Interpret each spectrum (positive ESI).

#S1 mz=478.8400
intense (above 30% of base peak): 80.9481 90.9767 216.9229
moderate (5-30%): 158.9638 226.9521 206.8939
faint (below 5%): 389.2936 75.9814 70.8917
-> Reads as inorganic or metal-containing ion. (p = 0.80). Retention time: 489 s.

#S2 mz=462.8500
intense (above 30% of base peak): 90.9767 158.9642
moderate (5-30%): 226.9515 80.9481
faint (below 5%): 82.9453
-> Probably not a sample metabolite as such: salt cluster ion, C4H8O10Cl2Na6K+. (p = 0.87). Retention time: 489 s.

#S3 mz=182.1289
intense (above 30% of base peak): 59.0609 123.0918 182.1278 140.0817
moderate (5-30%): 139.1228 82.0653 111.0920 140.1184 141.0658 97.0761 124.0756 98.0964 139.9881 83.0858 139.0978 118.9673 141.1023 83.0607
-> C9H16N3O+; most likely C9H15N3O as [M+H]+. No structure assigned. (p = 0.78). Retention time: 490 s.
Assigned peaks: 59.0609 = C2H7N2+; 82.0653 = C5H8N+; 83.0607 = C4H7N2+; 83.0858 = C6H11+; 97.0761 = C5H9N2+; 98.0964 = C6H12N+; 111.0920 = C6H11N2+; 123.0918 = C7H11N2+; 124.0756 = C7H10NO+; 139.1228 = C8H15N2+; 140.0817 = C6H10N3O+; 140.1184 = C7H14N3+; 141.1023 = C7H13N2O+; 182.1278 = precursor

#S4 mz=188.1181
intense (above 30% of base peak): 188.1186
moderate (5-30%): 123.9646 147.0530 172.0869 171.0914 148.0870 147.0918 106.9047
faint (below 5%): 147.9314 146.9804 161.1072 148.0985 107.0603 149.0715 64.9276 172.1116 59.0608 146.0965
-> Ion formula probably C11H14N3+. A better scan would help confirm this. Retention time: 490 s.

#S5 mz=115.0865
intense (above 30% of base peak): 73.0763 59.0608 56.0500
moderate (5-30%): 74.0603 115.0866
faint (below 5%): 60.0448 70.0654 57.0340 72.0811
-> C5H11N2O+; most likely C5H10N2O as [M+H]+. No structure assigned. (p = 0.90). Retention time: 490 s.
Assigned peaks: 56.0500 = C3H6N+; 59.0608 = C2H7N2+; 73.0763 = C3H9N2+; 74.0603 = C3H8NO+; 115.0866 = precursor
Ranked candidates for C5H10N2O [M+H]+: 10% N-(1-aminopropylidene)acetamide, CCC(N)=NC(C)=O; 5% N-ethanimidoyl-N-methylacetamide, CC(=N)N(C)C(C)=O; 85% other

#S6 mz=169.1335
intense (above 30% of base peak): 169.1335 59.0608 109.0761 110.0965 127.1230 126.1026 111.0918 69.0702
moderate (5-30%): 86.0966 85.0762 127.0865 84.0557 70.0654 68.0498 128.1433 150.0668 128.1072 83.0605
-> C9H17N2O+; most likely C9H16N2O as [M+H]+. No structure assigned. (p = 0.82). Retention time: 491 s.
Assigned peaks: 59.0608 = C2H7N2+; 68.0498 = C4H6N+; 69.0702 = C5H9+; 70.0654 = C4H8N+; 83.0605 = C4H7N2+; 85.0762 = C4H9N2+; 86.0966 = C5H12N+; 109.0761 = C6H9N2+; 110.0965 = C7H12N+; 111.0918 = C6H11N2+; 127.0865 = C6H11N2O+; 127.1230 = C7H15N2+; 128.1072 = C7H14NO+; 169.1335 = precursor

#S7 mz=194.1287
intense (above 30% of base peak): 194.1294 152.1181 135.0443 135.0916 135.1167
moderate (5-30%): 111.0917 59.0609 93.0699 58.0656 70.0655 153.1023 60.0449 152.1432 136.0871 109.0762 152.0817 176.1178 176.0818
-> C10H16N3O+; most likely C10H15N3O as [M+H]+. No structure assigned. (p = 0.85). Retention time: 491 s.
Assigned peaks: 58.0656 = C3H8N+; 59.0609 = C2H7N2+; 60.0449 = C2H6NO+; 70.0655 = C4H8N+; 93.0699 = C7H9+; 109.0762 = C6H9N2+; 111.0917 = C6H11N2+; 135.0916 = C8H11N2+; 136.0871 = C7H10N3+; 152.0817 = C7H10N3O+; 152.1181 = C8H14N3+; 153.1023 = C8H13N2O+; 176.1178 = C10H14N3+; 194.1294 = precursor

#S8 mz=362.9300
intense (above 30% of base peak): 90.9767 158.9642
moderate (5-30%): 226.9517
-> Probably not a sample metabolite as such: salt cluster ion, C2H9O10SNa6+. (p = 0.97). Retention time: 491 s.

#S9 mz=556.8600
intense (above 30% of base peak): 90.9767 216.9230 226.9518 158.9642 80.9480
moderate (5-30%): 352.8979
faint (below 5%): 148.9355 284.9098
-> Reads as inorganic or metal-containing ion. (p = 0.80). Retention time: 491 s.

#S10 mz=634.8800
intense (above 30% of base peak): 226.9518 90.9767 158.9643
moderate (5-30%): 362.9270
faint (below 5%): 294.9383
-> Reads as inorganic or metal-containing ion. (p = 0.80). Retention time: 492 s.

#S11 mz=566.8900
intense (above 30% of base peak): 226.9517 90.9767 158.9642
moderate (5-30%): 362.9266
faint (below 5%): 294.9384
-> Reads as inorganic or metal-containing ion. (p = 0.80). Retention time: 492 s.

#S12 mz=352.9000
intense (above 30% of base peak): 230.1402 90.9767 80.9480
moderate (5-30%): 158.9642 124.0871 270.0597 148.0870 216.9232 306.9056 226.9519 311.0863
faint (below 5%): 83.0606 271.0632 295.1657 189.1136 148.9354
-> Reads as inorganic or metal-containing ion. A better scan would help confirm this. (p = 0.67). Retention time: 492 s.

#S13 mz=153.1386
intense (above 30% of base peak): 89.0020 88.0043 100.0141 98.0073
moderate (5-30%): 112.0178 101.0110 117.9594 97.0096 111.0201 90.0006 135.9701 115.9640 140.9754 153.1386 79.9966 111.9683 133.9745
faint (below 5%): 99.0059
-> Ion formula probably C9H17N2+. A better scan would help confirm this. Much of the strong signal is not assigned to this ion. Retention time: 493 s.

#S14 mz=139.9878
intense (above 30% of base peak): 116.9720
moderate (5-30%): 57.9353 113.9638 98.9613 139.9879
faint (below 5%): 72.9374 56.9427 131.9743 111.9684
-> Reads as inorganic or metal-containing ion. (p = 0.80). Retention time: 493 s.

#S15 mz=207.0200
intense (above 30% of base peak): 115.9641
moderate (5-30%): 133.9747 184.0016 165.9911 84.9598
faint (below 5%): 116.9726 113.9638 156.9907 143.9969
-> Reads as inorganic or metal-containing ion. A better scan would help confirm this. (p = 0.78). Retention time: 494 s.

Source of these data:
Source given for the study: environmental samples
Instrument: Q Exactive
Preparation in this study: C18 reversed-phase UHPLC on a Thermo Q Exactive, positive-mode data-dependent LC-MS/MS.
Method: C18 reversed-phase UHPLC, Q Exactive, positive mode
Title: EMP 500 Metabolomics
MassIVE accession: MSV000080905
